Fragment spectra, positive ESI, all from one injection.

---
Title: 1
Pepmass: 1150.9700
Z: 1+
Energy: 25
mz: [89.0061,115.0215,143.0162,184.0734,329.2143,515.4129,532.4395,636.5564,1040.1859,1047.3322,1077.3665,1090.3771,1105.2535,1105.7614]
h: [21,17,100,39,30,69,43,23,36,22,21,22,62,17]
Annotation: Not annotated.

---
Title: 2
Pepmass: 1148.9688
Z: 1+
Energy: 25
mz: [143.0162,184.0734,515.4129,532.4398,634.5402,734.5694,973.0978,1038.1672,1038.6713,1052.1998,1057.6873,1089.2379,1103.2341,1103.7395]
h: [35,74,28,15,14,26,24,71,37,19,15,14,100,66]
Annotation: Unknown.

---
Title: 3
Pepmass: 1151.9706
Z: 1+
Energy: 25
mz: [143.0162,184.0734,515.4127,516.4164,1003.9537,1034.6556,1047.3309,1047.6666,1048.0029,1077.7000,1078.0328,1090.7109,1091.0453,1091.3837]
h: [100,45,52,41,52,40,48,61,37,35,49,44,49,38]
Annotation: No confident match or formula.

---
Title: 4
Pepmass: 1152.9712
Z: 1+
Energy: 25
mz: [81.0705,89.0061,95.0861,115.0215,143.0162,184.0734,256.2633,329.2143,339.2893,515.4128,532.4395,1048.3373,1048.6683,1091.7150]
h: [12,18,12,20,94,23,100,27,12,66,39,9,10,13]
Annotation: Low-mass fragments fit 95.0861 C7H11+, 81.0705 C6H9+.

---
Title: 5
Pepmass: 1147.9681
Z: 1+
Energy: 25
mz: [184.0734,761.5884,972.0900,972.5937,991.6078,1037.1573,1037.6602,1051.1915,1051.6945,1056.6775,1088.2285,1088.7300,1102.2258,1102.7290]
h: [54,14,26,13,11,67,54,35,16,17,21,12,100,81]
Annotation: Not annotated.

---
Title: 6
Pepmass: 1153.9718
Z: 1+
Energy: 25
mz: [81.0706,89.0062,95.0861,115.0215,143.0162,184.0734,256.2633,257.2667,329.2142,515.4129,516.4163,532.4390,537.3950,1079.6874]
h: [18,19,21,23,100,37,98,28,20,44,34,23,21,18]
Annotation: Low-mass fragments fit 95.0861 C7H11+, 81.0706 C6H9+.

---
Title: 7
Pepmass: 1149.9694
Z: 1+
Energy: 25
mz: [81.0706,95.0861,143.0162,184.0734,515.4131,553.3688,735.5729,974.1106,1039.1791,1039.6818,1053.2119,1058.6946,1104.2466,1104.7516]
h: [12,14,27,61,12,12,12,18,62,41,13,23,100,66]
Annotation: Low-mass fragments fit 95.0861 C7H11+, 81.0706 C6H9+.

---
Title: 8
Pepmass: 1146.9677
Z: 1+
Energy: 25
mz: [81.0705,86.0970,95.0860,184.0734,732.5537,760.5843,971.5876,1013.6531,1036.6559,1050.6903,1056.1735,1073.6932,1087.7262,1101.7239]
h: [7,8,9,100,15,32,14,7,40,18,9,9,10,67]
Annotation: Low-mass fragments fit 95.0860 C7H11+, 86.0970 C5H12N+, 81.0705 C6H9+.

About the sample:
Species: Mus musculus
Instrument: Thermo Q Exactive Plus Orbitrap
Study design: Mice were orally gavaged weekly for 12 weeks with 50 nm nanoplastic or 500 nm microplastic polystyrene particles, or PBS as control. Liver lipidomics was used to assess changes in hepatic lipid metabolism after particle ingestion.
Sample metadata: treatment: 50 nm polystyrene nanoplastic; material: liver; time: 12 weeks; dose: 100 mg/kg body weight weekly; chromatography: None (Direct infusion)
Data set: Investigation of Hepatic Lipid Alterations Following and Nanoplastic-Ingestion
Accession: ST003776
